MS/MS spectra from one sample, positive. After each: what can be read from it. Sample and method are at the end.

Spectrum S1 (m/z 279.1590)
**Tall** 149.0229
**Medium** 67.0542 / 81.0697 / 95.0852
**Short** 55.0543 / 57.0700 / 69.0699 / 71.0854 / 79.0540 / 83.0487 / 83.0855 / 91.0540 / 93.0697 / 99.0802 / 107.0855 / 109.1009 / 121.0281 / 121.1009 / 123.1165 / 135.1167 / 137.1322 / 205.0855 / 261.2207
[M+H]+ of C16H22O4; a weak lead is Dibutyl phthalate, CCCCOC(=O)c1ccccc1C(=O)OCCCC or something close to it. Class: Benzene and substituted derivatives. Eluted at 3.0 min.
Peak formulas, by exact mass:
  55.0543 C4H7+
  57.0700 C4H9+
  67.0542 C5H7+
  79.0540 C6H7+
  81.0697 C6H9+
  93.0697 C7H9+
  95.0852 C7H11+
  109.1009 C8H13+
  121.1009 C9H13+
  123.1165 C9H15+
  135.1167 C10H15+
  149.0229 C8H5O3+
  205.0855 C12H13O3+
Possible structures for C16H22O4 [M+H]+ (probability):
  Dibutyl phthalate, CCCCOC(=O)c1ccccc1C(=O)OCCCC 0.67
  Diisobutyl phthalate, CC(C)COC(=O)c1ccccc1C(=O)OCC(C)C 0.06
  something else 0.27

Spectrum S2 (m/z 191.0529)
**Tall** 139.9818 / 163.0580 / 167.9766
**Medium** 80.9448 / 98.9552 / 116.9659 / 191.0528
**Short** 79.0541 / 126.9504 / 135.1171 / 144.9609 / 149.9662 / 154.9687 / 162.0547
Ion formula probably C10H8NO3+. The selected precursor is its M+1 isotope peak. Eluted at 3.1 min.

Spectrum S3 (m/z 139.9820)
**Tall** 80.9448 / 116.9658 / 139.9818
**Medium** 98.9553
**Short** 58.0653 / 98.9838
Reads as inorganic or metal-containing ion. Eluted at 3.1 min.

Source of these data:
Sample origin: Mus musculus
MS platform: Q Exactive
Study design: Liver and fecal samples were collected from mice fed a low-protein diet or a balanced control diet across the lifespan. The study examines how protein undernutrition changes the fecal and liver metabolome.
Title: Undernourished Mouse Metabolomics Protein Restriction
